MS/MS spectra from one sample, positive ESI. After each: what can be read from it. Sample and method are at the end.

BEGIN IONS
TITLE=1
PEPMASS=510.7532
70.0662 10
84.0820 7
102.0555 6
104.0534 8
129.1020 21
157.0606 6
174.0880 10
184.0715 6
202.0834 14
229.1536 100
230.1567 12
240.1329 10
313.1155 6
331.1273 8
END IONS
By mass alone: 174.0880 C6H12N3O3+, 102.0555 C4H8NO2+. RT = 3.4 min

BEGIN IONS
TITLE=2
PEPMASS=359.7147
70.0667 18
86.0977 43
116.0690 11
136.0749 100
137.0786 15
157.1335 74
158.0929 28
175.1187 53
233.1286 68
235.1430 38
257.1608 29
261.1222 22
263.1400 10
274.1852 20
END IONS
By mass alone: 158.0929 C6H12N3O2+. RT = 3.4 min

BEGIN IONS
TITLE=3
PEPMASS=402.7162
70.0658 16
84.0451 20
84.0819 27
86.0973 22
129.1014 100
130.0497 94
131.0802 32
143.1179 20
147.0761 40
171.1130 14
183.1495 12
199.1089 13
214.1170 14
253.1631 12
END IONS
By mass alone: 86.0973 C5H12N+, 84.0451 C4H6NO+, 70.0658 C4H8N+. Often a marker: 86.0973 (leucine or isoleucine immonium), 84.0451 (glutamate or glutamine fragment), 70.0658 (proline immonium); isomers are possible. RT = 3.5 min

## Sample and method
Source given for the study: food metagenome
Mass spectrometer: maXis
Method: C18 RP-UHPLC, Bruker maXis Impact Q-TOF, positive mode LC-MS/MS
Extract: ethanol
Material: food and beverage
Data set: Global Foodomics dataset 3500
